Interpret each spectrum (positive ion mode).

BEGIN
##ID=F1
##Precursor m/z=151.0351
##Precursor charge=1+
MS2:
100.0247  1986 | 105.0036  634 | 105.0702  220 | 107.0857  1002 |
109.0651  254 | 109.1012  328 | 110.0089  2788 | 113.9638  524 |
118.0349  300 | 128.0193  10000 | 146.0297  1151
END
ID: Reads as magnesium adduct ion (MgC8H8Na+). Estimated probability 0.53. Eluted at 362 s.

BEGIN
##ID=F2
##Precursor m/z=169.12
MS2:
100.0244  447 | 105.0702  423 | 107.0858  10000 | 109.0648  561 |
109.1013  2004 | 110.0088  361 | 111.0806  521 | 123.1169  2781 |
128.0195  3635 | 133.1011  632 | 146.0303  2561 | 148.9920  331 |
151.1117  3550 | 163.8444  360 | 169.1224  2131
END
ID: No annotation. Eluted at 351 s.

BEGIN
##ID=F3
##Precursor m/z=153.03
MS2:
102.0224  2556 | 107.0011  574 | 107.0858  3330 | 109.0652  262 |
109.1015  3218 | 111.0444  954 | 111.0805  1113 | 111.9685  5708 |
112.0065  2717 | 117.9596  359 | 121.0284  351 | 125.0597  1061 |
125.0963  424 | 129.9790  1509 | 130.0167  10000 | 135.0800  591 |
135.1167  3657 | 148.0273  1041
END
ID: Not annotated. Eluted at 318 s.

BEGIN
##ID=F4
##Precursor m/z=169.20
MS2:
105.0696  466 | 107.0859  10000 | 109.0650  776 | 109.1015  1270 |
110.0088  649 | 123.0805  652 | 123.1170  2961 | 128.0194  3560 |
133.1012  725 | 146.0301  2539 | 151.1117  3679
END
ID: Not annotated. Eluted at 351 s.

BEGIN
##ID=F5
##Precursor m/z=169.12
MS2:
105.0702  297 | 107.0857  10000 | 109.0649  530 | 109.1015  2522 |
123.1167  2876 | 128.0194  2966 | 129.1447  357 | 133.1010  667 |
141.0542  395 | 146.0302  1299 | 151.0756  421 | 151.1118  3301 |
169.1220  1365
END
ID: Unassigned. Eluted at 303 s.

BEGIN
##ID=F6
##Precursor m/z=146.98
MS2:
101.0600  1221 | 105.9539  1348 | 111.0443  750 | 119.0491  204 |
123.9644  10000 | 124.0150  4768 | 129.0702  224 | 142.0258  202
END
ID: Likely inorganic or metal-containing ion. A better scan would help confirm this. Estimated probability 0.56. Eluted at 303 s.

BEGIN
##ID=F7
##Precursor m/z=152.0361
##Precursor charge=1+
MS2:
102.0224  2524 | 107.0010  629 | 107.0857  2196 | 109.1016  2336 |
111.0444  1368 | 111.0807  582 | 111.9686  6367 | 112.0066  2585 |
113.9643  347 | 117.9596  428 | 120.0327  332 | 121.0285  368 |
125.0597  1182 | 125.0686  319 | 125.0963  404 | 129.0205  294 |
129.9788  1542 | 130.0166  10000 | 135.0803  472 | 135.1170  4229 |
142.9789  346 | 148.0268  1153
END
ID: Unassigned. Eluted at 325 s.

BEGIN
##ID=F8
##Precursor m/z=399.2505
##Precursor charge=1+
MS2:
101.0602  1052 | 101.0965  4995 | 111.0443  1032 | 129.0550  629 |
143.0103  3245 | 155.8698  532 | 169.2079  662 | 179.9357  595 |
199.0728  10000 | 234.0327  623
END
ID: No confident match or formula. Eluted at 331 s.

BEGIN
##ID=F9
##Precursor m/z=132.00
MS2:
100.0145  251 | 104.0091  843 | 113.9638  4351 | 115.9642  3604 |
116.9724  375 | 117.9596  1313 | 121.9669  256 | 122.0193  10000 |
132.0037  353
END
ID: Likely inorganic or metal-containing ion. Estimated probability 0.80. Eluted at 283 s.

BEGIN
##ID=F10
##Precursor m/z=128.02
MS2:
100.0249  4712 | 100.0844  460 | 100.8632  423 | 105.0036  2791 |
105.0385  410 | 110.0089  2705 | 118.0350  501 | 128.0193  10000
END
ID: Unknown. Eluted at 316 s.

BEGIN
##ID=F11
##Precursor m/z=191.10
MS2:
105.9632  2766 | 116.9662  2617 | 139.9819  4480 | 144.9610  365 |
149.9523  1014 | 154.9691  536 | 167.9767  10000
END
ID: Likely inorganic or metal-containing ion. Estimated probability 0.80. Eluted at 285 s.

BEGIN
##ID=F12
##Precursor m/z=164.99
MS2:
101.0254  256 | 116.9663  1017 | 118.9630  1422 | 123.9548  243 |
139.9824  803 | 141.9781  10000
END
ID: Likely inorganic or metal-containing ion. Estimated probability 0.80. Eluted at 286 s.

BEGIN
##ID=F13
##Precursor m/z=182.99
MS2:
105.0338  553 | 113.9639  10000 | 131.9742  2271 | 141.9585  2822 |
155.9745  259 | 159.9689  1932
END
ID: Likely inorganic or metal-containing ion. Estimated probability 0.80. Eluted at 295 s.

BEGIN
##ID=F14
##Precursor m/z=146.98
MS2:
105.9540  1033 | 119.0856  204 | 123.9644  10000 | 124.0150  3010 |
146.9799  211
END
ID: Likely inorganic or metal-containing ion. A better scan would help confirm this. Estimated probability 0.73. Eluted at 365 s.

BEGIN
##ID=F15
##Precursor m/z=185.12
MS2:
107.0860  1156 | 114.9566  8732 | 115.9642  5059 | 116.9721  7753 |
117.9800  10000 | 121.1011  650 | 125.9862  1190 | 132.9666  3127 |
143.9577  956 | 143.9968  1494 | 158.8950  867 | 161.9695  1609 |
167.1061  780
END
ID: Likely inorganic or metal-containing ion. Estimated probability 0.80. Eluted at 322 s.

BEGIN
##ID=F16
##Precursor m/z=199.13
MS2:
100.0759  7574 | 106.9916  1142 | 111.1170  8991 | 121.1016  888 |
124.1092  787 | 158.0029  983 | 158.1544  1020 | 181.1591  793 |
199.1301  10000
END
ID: Unassigned. Eluted at 328 s.

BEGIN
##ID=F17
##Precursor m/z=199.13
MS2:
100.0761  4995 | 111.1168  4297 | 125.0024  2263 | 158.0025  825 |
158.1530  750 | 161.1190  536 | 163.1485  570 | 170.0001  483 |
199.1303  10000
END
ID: Unknown. Eluted at 302 s.

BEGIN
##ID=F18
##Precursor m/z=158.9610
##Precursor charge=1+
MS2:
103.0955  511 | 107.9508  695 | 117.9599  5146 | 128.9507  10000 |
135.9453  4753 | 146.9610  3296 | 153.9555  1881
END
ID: Likely inorganic or metal-containing ion. Estimated probability 0.80. Eluted at 361 s.

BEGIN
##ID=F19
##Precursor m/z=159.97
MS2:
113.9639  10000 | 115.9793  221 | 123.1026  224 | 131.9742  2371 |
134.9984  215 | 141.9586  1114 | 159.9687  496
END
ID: Likely inorganic or metal-containing ion. Estimated probability 0.80. Eluted at 311 s.

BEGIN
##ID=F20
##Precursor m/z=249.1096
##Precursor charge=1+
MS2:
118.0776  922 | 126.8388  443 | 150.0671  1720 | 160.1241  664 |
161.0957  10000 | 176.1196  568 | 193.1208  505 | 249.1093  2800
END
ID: No annotation. Eluted at 281 s.

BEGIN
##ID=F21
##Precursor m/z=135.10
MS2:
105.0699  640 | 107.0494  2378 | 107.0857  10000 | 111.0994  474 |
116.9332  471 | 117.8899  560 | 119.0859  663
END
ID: Unknown. Eluted at 326 s.

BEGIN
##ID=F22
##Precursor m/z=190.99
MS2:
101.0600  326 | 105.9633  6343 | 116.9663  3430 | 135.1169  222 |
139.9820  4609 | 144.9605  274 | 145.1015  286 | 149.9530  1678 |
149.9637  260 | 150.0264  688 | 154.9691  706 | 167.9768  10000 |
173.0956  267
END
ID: Likely inorganic or metal-containing ion. Estimated probability 0.80. Eluted at 323 s.

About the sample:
Mass spectrometer: qExactive
This injection: run type: blank; method: C18 reversed phase, positive mode, QExactive, data-dependent MS/MS
Data set: Fermentation Festival Samples GNPS
